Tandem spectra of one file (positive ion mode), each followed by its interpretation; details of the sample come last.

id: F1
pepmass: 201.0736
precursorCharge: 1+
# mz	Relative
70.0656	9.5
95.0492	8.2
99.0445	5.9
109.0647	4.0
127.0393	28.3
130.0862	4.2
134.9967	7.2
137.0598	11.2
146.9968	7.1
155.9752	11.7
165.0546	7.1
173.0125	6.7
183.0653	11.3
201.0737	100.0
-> Small ions: 127.0393 C6H7O3+, 70.0656 C4H8N+. RT = 143 s

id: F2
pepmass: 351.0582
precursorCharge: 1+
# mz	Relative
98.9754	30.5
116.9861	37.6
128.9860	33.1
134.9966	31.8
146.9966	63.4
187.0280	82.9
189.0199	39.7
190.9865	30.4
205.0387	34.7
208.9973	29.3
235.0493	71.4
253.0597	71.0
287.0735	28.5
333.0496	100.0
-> Tentative formulas, best first: C14H15N4O3S2+ (score 0.59, explains 95%). The first would be C14H14N4O3S2 as [M+H]+. Assuming C14H15N4O3S2+: fragments: 333.0496 C14H13N4O2S2+, 205.0387 C5H9N4O3S+, 187.0280 C5H7N4O2S+. RT = 150 s

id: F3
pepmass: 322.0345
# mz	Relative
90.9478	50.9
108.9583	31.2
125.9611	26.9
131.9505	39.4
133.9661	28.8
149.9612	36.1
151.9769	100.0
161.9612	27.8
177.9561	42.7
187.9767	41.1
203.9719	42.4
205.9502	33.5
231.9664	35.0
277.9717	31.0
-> Reads as inorganic or metal-containing ion. RT = 151 s

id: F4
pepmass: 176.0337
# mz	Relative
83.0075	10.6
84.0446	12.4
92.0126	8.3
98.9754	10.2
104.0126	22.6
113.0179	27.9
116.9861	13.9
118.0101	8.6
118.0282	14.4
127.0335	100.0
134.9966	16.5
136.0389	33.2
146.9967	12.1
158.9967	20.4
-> Small ions: 84.0446 C4H6NO+. RT = 153 s

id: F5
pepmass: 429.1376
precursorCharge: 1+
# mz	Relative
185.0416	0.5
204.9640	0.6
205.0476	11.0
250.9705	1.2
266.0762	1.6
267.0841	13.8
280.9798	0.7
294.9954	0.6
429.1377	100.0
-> Tentatively COc1cc(C(O)C(O)CO)cc(OC)c1OC1OC(CO)C(O)C(O)C1O or a related isomer (C17H26O11, [M+Na]+). Likely class: Organooxygen compounds. RT = 155 s.
Structure candidates for C17H26O11 [M+Na]+, most likely first: COc1cc(C(O)C(O)CO)cc(OC)c1OC1OC(CO)C(O)C(O)C1O: 0.68 | something else: 0.32
Fragment ions: m/z 205.0476 C9H10NaO4+ | m/z 266.0762 C11H15NaO6+• | m/z 267.0841 C11H16NaO6+ | m/z 429.1377 C17H26NaO11+ precursor

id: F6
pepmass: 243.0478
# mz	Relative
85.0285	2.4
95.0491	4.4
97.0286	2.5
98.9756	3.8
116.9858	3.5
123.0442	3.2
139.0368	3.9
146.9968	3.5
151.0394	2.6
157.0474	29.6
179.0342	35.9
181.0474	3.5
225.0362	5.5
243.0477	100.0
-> Ion formula probably C8H12NaO7+. RT = 155 s.
Fragment ions: m/z 85.0285 C4H5O2+ | m/z 95.0491 C6H7O+ | m/z 97.0286 C5H5O2+ | m/z 123.0442 C7H7O2+ | m/z 139.0368 C5H8NaO3+ | m/z 151.0394 C8H7O3+ loss of H5NaO4 | m/z 157.0474 C5H10NaO4+ loss of C3H2O3 | m/z 181.0474 C7H10NaO4+ loss of CH2O3 | m/z 225.0362 C8H10NaO6+ loss of H2O | m/z 243.0477 C8H12NaO7+ precursor

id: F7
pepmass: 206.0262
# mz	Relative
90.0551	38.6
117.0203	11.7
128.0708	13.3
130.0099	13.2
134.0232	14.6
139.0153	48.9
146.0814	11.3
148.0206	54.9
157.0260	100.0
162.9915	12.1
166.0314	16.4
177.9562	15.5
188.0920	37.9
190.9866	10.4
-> Unknown. RT = 156 s

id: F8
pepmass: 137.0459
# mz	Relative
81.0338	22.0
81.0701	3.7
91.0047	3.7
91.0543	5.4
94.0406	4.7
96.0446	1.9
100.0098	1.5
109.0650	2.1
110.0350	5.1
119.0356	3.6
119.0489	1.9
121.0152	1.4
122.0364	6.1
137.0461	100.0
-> Ion C5H5N4O+, likely [M+H]+ of C5H4N4O; structure open. RT = 160 s

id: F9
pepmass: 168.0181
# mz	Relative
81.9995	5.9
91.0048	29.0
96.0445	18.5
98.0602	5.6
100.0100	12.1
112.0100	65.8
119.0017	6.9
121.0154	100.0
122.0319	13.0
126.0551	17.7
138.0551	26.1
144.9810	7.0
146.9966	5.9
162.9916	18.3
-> No annotation. RT = 161 s

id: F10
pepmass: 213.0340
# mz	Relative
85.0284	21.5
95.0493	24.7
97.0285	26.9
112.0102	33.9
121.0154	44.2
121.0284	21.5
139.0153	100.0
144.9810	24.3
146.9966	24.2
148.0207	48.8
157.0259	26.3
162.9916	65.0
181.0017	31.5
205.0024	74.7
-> Small ions: 97.0285 C5H5O2+, 95.0493 C6H7O+, 85.0284 C4H5O2+. RT = 161 s

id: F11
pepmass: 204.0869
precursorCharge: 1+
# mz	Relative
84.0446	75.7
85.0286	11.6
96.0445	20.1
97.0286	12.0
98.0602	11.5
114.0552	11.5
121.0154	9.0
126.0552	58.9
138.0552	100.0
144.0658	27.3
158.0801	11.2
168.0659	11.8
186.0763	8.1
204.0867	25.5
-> Likely N-acetylglucosamine, CC(=O)NC1C(O)OC(CO)C(O)C1O or a close isomer (C8H15NO6, [M+H-H2O]+). Likely class: Organooxygen compounds. RT = 163 s.
Structure candidates for C8H15NO6 [M+H-H2O]+, most likely first: N-acetylglucosamine, CC(=O)NC1C(O)OC(CO)C(O)C1O: 0.44 | N-Acetyl-D-Mannosamine, CC(=O)NC(C=O)C(O)C(O)C(O)CO: 0.05 | something else: 0.51
Fragment ions: m/z 84.0446 C4H6NO+ | m/z 85.0286 C4H5O2+ | m/z 96.0445 C5H6NO+ | m/z 97.0286 C5H5O2+ | m/z 98.0602 C5H8NO+ | m/z 114.0552 C5H8NO2+ loss of C3H6O3 | m/z 126.0552 C6H8NO2+ loss of C2H6O3 | m/z 138.0552 C7H8NO2+ loss of CH6O3 | m/z 144.0658 C6H10NO3+ loss of C2H4O2 | m/z 168.0659 C8H10NO3+ loss of 2 H2O | m/z 186.0763 C8H12NO4+ loss of H2O | m/z 204.0867 C8H14NO5+ precursor

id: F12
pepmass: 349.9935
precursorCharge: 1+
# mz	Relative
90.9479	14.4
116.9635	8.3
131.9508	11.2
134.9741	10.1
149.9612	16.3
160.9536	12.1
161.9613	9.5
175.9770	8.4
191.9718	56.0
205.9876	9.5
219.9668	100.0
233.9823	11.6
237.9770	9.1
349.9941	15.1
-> Reads as inorganic or metal-containing ion. RT = 164 s

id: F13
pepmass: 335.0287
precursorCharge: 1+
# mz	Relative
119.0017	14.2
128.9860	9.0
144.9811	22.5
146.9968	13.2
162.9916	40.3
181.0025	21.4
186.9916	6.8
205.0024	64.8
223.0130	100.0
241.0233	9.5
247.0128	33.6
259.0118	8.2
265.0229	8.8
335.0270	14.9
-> Reads as metal adduct ion. RT = 166 s

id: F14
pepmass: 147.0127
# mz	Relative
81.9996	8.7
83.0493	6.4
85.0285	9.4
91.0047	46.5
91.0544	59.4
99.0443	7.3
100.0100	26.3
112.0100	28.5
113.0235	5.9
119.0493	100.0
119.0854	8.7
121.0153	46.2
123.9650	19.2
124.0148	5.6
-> Small ions: 113.0235 C5H5O3+, 99.0443 C5H7O2+, 85.0285 C4H5O2+, 83.0493 C5H7O+. RT = 166 s

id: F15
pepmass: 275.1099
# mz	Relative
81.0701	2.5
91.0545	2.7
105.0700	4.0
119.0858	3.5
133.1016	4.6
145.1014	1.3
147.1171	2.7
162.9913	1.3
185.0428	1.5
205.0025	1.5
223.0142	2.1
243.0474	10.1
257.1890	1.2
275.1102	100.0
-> Composition C10H20NaO7+; not identified further. This scan alone may not settle the call. RT = 167 s

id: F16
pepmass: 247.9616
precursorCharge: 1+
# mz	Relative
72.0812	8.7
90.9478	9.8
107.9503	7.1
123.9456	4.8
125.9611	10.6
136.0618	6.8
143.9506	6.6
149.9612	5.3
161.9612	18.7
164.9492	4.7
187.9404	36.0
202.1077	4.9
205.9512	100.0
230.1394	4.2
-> Reads as inorganic or metal-containing ion. RT = 169 s

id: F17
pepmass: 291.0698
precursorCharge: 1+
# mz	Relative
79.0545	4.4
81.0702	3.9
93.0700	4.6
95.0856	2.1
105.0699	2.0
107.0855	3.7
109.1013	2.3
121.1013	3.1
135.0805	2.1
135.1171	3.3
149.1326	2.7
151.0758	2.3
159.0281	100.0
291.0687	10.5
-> Likely Inosine, O=c1nc[nH]c2c1ncn2C1OC(CO)C(O)C1O (C10H12N4O5, [M+Na]+). Likely class: Purine nucleosides. RT = 179 s.
Structure candidates for C10H12N4O5 [M+Na]+, most likely first: Inosine, O=c1nc[nH]c2c1ncn2C1OC(CO)C(O)C1O: 0.86 | something else: 0.14
Fragment ions: m/z 79.0545 C6H7+ | m/z 93.0700 C7H9+ | m/z 159.0281 C5H4N4NaO+ | m/z 291.0687 C10H12N4NaO5+ precursor

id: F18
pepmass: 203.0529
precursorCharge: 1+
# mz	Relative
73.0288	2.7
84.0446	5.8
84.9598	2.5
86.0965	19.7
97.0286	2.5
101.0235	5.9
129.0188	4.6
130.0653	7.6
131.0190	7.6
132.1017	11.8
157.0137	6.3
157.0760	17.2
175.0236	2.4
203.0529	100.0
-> Small ions: 157.0760 C10H9N2+, 157.0137 C6H5O5+, 130.0653 C9H8N+, 129.0188 C5H5O4+, 84.0446 C4H6NO+, 73.0288 C3H5O2+. RT = 180 s

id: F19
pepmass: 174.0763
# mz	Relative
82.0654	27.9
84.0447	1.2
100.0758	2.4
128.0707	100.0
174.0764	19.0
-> Ion C7H12NO4+, likely [M+H]+ of C7H11NO4; structure open. RT = 181 s.
Fragment ions: m/z 82.0654 C5H8N+ loss of C2H4O4 | m/z 128.0707 C6H10NO2+ loss of CH2O2 | m/z 174.0764 C7H12NO4+ precursor

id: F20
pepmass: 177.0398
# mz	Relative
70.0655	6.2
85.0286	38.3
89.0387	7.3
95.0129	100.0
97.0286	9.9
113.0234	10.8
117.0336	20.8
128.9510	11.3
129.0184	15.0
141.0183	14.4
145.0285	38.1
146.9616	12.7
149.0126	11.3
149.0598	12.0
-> Tentatively Ascorbic acid, O=C1OC(C(O)CO)C(O)=C1O or a related isomer (C6H8O6, [M+H]+). This scan alone may not settle the call. RT = 183 s.
Structure candidates for C6H8O6 [M+H]+, most likely first: Ascorbic acid, O=C1OC(C(O)CO)C(O)=C1O: 0.41 | O=C1OC(CO)C(O)C(O)C1=O: 0.17 | 4,5-dehydro-glucuronic acid, O=C(O)C1=CC(O)C(O)C(O)O1: 0.04 | something else: 0.38
Fragment ions: m/z 85.0286 C4H5O2+ loss of C2H4O4 | m/z 95.0129 C5H3O2+ loss of CH6O4 | m/z 97.0286 C5H5O2+ loss of CH4O4 | m/z 113.0234 C5H5O3+ loss of CH2O2 + H2O | m/z 129.0184 C5H5O4+ loss of CH4O2 | m/z 141.0183 C6H5O4+ loss of 2 H2O

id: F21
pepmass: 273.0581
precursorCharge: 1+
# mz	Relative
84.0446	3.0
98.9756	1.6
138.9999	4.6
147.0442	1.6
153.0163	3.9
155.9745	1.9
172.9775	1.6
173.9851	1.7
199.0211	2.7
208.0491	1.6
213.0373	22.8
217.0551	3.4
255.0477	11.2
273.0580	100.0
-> Ion C9H14NaO8+, likely [M+Na]+ of C9H14O8; structure open. RT = 184 s.
Fragment ions: m/z 138.9999 C4H4NaO4+ | m/z 147.0442 C9H7O2+ | m/z 153.0163 C5H6NaO4+ | m/z 199.0211 C6H8NaO6+ loss of C3H6O2 | m/z 213.0373 C7H10NaO6+ loss of C2H4O2 | m/z 255.0477 C9H12NaO7+ loss of H2O | m/z 273.0580 C9H14NaO8+ precursor

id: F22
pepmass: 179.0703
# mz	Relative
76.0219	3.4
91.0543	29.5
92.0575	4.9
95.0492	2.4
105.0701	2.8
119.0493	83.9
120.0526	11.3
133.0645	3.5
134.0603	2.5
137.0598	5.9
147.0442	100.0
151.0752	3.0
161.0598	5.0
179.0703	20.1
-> Likely Methyl 4-hydroxycinnamate, COC(=O)C=Cc1ccc(O)cc1 or a close isomer (C10H10O3, [M+H]+). RT = 186 s.
Structure candidates for C10H10O3 [M+H]+, most likely first: Methyl 4-hydroxycinnamate, COC(=O)C=Cc1ccc(O)cc1: 0.32 | methyl (2E)-3-(3-hydroxyphenyl)acrylate, COC(=O)C=Cc1cccc(O)c1: 0.04 | something else: 0.64
Fragment ions: m/z 91.0543 C7H7+ loss of C3H4O3 | m/z 119.0493 C8H7O+ loss of C2H4O2 | m/z 137.0598 C8H9O2+ loss of C2H2O | m/z 147.0442 C9H7O2+ loss of CH4O | m/z 161.0598 C10H9O2+ loss of H2O | m/z 179.0703 C10H11O3+ precursor

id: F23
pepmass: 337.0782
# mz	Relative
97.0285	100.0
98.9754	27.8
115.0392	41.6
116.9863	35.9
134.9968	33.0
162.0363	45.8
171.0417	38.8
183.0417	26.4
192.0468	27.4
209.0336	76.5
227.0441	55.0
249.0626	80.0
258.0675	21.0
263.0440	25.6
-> Small ions: 115.0392 C5H7O3+, 97.0285 C5H5O2+. RT = 190 s

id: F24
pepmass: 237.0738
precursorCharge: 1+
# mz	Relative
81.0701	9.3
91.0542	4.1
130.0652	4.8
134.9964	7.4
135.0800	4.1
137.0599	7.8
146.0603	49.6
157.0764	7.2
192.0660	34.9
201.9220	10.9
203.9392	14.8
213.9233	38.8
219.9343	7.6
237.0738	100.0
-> Small ions: 157.0764 C10H9N2+, 130.0652 C9H8N+, 91.0542 C7H7+, 81.0701 C6H9+. RT = 194 s

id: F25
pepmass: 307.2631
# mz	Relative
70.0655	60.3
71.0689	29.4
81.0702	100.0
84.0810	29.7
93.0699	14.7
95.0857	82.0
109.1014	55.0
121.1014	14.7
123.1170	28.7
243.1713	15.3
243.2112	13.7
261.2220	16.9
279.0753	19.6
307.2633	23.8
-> Precursor loses C2H6O to 261.2220. Small ions: 123.1170 C9H15+, 121.1014 C9H13+, 109.1014 C8H13+, 95.0857 C7H11+, 93.0699 C7H9+, 84.0810 C5H10N+, 81.0702 C6H9+, 70.0655 C4H8N+. RT = 194 s

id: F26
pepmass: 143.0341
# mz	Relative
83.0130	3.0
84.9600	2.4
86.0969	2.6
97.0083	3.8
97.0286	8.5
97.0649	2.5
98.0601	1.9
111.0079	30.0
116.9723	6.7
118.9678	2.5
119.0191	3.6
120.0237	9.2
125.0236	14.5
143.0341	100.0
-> Ion C6H7O4+, likely [M+H]+ of C6H6O4; structure open. RT = 195 s.
Fragment ions: m/z 83.0130 C4H3O2+ loss of C2H4O2 | m/z 97.0286 C5H5O2+ loss of CH2O2 | m/z 111.0079 C5H3O3+ loss of CH4O | m/z 125.0236 C6H5O3+ loss of H2O | m/z 143.0341 C6H7O4+ precursor

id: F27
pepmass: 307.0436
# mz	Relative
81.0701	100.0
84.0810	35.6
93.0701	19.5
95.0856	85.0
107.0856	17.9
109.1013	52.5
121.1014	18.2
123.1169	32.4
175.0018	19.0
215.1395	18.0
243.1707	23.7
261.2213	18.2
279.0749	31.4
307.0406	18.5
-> Tentative formulas, best first: C12H17Cl2N2OS+ (score 0.35, explains 69%); C14H16BrN2O+ (score 0.11, explains 62%). Precursor loses C5H8O4 to 175.0018. Small ions: 95.0856 C7H11+, 93.0701 C7H9+, 84.0810 C5H10N+, 81.0701 C6H9+. RT = 208 s

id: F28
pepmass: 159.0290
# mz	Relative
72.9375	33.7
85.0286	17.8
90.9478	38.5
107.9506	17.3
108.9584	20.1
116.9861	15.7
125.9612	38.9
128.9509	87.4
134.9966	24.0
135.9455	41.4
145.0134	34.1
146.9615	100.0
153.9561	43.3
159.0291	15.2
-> Ion formula probably C6H7O5+. Some main peaks are unassigned, so the spectrum may be mixed. RT = 214 s

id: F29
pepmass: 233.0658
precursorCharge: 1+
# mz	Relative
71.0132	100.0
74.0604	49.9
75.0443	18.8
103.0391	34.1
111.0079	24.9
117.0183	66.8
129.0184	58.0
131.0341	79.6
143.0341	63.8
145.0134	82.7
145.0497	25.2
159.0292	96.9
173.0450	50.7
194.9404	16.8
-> Precursor loses C2H4O2 to 173.0450, C6H10O5 to 71.0132. Small ions: 111.0079 C5H3O3+, 103.0391 C4H7O3+, 75.0443 C3H7O2+, 74.0604 C3H8NO+, 71.0132 C3H3O2+. RT = 216 s

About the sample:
Organism listed for the study: Solanum lycopersicum
Acquired on: Q Exactive
Preparation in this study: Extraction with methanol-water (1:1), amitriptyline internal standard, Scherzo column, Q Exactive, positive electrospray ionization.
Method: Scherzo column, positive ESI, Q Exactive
Material: soil
Extract: methanol-water (1:1)
Title: Tomato Endophyte Positive Mode
